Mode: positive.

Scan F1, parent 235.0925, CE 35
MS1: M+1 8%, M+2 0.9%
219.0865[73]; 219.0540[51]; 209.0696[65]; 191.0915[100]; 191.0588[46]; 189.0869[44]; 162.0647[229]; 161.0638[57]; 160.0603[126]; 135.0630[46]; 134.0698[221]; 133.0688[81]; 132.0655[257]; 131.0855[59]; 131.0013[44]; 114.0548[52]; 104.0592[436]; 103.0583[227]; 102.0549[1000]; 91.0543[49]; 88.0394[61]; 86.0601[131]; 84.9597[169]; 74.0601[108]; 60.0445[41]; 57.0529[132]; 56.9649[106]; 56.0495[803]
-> [M+H]+ of C8H14N2O6; best candidate, uncertain: Ethylenediaminetriacetic acid, O=C(O)CNCCN(CC(=O)O)CC(=O)O. Likely class: Carboxylic acids and derivatives. Retention time: 239 s.
Peak formulas, by exact mass: 56.0495 = C3H6N+; 60.0445 = C2H6NO+; 74.0601 = C3H8NO+; 86.0601 = C4H8NO+; 88.0394 = C3H6NO2+; 91.0543 = C7H7+; 102.0549 = C4H8NO2+; 114.0548 = C5H8NO2+; 132.0655 = C5H10NO3+; 160.0603 = C6H10NO4+; 189.0869 = C7H13N2O4+
Ranked candidates for C8H14N2O6 [M+H]+: 0.60 Ethylenediaminetriacetic acid, O=C(O)CNCCN(CC(=O)O)CC(=O)O; 0.40 not listed

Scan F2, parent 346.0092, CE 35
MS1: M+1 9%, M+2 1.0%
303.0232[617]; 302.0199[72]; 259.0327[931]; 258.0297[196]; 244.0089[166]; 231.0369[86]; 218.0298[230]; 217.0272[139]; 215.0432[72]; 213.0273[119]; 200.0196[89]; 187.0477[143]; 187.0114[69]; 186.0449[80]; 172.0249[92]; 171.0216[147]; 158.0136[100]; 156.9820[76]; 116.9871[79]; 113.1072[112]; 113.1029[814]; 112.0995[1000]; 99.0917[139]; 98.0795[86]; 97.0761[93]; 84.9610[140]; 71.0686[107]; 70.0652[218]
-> Fragments with one fitting formula: 113.1072 C6H13N2+, 99.0917 C5H11N2+, 97.0761 C5H9N2+, 70.0652 C4H8N+. Often a marker: 70.0652 (proline immonium); isomers are possible. Retention time: 226 s.

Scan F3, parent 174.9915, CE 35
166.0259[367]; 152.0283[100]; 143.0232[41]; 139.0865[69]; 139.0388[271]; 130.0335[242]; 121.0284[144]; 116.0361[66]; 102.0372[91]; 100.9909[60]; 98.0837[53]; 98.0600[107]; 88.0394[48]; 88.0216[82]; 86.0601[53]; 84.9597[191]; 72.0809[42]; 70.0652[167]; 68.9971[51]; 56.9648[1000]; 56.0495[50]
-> No confident match or formula. The spectrum may be mixed. Retention time: 224 s.

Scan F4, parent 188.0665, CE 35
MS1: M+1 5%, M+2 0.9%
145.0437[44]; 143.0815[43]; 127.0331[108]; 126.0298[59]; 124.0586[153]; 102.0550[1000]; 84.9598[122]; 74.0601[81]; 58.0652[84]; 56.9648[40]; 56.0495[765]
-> Likely Hydroxymetronidazole, O=[N+]([O-])c1cnc(CO)n1CCO (C6H9N3O4, [M+H]+). Likely class: Azoles. This scan alone may not settle the call. Retention time: 176 s.
Peak formulas, by exact mass: 56.0495 = C3H6N+; 58.0652 = C3H8N+; 74.0601 = C3H8NO+; 102.0550 = C4H8NO2+; 126.0298 = C4H4N3O2+
Ranked candidates for C6H9N3O4 [M+H]+: 0.76 Hydroxymetronidazole, O=[N+]([O-])c1cnc(CO)n1CCO; 0.24 not listed

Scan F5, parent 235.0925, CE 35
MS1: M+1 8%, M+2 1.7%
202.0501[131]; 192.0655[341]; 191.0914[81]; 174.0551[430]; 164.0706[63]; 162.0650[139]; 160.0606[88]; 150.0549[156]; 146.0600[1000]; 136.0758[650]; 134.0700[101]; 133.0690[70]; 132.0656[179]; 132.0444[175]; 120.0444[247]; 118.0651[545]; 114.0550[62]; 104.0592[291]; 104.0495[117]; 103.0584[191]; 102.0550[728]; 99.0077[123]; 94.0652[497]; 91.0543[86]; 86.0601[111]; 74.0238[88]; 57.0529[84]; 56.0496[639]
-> C8H15N2O6+; most likely C8H14N2O6 as [M+H]+. No structure assigned. Retention time: 201 s.

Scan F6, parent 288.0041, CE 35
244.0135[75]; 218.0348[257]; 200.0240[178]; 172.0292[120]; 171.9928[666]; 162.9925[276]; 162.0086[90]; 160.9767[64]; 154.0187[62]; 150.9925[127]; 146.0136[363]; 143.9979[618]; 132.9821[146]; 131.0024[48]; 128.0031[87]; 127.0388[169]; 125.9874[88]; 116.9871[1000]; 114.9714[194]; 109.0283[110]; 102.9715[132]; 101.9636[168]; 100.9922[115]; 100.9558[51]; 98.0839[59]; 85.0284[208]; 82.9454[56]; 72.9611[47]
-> Fragments with one fitting formula: 85.0284 C4H5O2+. Retention time: 178 s.

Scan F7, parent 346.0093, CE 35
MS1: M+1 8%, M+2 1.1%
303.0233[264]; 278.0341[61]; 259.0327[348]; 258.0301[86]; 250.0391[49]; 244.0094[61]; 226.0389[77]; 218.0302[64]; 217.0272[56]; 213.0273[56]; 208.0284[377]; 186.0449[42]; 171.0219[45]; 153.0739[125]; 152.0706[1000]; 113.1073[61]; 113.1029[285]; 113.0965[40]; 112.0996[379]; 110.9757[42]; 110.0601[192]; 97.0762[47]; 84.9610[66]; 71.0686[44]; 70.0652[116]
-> Reads as iron adduct ion (FeC10H14N2O8+). This scan alone may not settle the call. Retention time: 192 s.

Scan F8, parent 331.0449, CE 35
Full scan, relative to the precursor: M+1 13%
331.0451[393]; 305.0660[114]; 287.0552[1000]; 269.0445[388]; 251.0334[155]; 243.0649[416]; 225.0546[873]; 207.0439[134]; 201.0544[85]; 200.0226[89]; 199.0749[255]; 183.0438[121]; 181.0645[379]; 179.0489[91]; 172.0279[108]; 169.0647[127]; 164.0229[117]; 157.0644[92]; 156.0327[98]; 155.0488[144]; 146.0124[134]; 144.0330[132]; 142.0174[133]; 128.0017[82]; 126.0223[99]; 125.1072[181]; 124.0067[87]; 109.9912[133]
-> Reads as calcium adduct ion (CaC10H15N2O8+). Retention time: 239 s.

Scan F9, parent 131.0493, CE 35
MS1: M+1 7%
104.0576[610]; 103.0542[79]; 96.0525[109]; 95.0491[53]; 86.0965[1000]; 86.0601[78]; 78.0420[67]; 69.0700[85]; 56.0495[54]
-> Fragments with one fitting formula: 103.0542 C8H7+, 69.0700 C5H9+, 56.0495 C3H6N+. Retention time: 183 s.

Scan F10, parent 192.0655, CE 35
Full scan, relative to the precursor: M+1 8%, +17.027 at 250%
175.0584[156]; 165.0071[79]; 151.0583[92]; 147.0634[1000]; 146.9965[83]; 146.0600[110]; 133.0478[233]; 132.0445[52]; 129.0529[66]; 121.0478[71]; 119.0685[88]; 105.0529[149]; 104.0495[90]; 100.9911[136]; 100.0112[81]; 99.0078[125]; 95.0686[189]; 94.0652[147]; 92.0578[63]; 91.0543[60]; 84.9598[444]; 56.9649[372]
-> Tentative composition C10H10NO3+. Some main peaks are unassigned, so the spectrum may be mixed. Retention time: 171 s.

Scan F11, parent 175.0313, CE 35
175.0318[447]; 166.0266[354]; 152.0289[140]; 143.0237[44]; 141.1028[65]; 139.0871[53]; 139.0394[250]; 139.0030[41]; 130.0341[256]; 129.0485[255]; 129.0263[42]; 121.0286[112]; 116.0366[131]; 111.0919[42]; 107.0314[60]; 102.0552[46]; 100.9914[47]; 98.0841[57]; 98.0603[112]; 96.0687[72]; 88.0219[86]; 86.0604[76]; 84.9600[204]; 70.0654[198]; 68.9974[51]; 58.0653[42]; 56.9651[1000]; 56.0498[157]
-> Fragments with one fitting formula: 98.0603 C5H8NO+. Retention time: 248 s.

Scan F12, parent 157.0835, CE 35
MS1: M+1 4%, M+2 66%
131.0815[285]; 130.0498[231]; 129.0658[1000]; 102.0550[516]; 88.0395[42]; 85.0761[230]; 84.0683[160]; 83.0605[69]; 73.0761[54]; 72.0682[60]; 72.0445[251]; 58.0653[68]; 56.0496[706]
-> Fragments with one fitting formula: 129.0658 C5H9N2O2+, 102.0550 C4H8NO2+, 85.0761 C4H9N2+, 83.0605 C4H7N2+. Retention time: 239 s.

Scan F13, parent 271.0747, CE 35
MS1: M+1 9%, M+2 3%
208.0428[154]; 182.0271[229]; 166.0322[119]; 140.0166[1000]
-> Likely 3-(Cystein-S-yl)paracetamol, CC(=O)Nc1ccc(O)c(SCC(N)C(=O)O)c1 (C11H14N2O4S, [M+H]+). Likely class: Carboxylic acids and derivatives. Retention time: 218 s.
Peak formulas, by exact mass: 140.0166 = C6H6NOS+; 166.0322 = C8H8NOS+; 182.0271 = C8H8NO2S+ (piece *Sc1cc(NC(C)=O)ccc1O); 208.0428 = C10H10NO2S+
Ranked candidates for C11H14N2O4S [M+H]+: 0.75 3-(Cystein-S-yl)paracetamol, CC(=O)Nc1ccc(O)c(SCC(N)C(=O)O)c1; 0.04 CC(=O)Nc1ccc(O)cc1SCC(N)C(=O)O; 0.21 not listed

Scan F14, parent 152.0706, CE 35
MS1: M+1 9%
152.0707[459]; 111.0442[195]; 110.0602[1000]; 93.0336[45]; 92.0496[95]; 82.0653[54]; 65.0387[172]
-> [M+H]+ of C8H9NO2; best candidate, uncertain: Acetaminophen, CC(=O)Nc1ccc(O)cc1. Likely class: Phenols. Retention time: 254 s.
Peak formulas, by exact mass: 65.0387 = C5H5+; 82.0653 = C5H8N+; 92.0496 = C6H6N+; 93.0336 = C6H5O+; 110.0602 = C6H8NO+; 111.0442 = C6H7O2+; 152.0707 = C8H10NO2+ precursor
Ranked candidates for C8H9NO2 [M+H]+: 0.58 Acetaminophen, CC(=O)Nc1ccc(O)cc1; 0.42 not listed

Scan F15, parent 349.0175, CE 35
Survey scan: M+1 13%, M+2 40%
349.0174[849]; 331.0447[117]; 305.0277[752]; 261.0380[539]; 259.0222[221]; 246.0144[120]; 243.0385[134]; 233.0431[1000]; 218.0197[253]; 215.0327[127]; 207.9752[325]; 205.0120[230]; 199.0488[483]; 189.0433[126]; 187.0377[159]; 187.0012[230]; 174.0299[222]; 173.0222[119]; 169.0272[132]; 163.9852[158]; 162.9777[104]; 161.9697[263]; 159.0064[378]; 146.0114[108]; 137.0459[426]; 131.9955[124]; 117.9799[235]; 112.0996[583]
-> Neutral losses: CO2 to 305.0277. Fragments with one fitting formula: 137.0459 C5H5N4O+. Retention time: 200 s.

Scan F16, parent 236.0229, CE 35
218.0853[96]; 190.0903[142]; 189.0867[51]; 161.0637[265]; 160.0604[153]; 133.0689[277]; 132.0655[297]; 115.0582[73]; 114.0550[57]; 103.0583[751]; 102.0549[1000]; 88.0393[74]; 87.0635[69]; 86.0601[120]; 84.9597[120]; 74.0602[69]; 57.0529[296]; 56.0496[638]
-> Fragments with one fitting formula: 160.0604 C6H10NO4+, 132.0655 C5H10NO3+, 114.0550 C5H8NO2+, 102.0549 C4H8NO2+, 88.0393 C3H6NO2+, 86.0601 C4H8NO+, 74.0602 C3H8NO+, 56.0496 C3H6N+. The spectrum may be mixed. Retention time: 238 s.

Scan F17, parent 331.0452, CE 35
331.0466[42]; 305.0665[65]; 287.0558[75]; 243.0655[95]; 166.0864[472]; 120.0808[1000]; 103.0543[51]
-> Reads as calcium adduct ion (CaC10H15N2O8+). This scan alone may not settle the call. Retention time: 181 s.

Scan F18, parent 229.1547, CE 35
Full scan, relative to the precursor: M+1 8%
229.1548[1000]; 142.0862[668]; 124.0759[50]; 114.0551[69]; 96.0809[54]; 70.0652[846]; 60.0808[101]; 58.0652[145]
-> [M]+ of C11H21N2O3; best candidate, uncertain: Tmap, CC(C(=O)N1CCCC1C(=O)[O-])[N+](C)(C)C. Likely class: Carboxylic acids and derivatives. Retention time: 169 s.
Peak formulas, by exact mass: 58.0652 = C3H8N+; 60.0808 = C3H10N+; 70.0652 = C4H8N+; 96.0809 = C6H10N+; 114.0551 = C5H8NO2+; 124.0759 = C7H10NO+; 142.0862 = C7H12NO2+; 229.1548 = C11H21N2O3+ precursor
Ranked candidates for C11H20N2O3 [M]+: 0.69 Tmap, CC(C(=O)N1CCCC1C(=O)[O-])[N+](C)(C)C; 0.31 not listed

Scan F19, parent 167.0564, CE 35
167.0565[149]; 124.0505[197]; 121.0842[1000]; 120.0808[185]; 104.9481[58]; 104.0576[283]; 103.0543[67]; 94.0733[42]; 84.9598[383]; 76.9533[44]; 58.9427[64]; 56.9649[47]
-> Tentative composition C6H7N4O2+. Some main peaks are unassigned, so the spectrum may be mixed. The spectrum may be mixed. Retention time: 194 s.

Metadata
Instrument: Thermo Orbitrap ID-X tribrid
Study design: Plasma metabolomics of adult COVID-19 patients to find metabolite changes linked to disease severity (non-severe outpatients versus severe hospitalized patients).
Run type: pooled QC
This injection: chromatography: Reversed phase; Thermo Accucore C18 (100 2.1mm, 2.6um); material: Blood (plasma)
Data set: Metabolomics of COVID patients
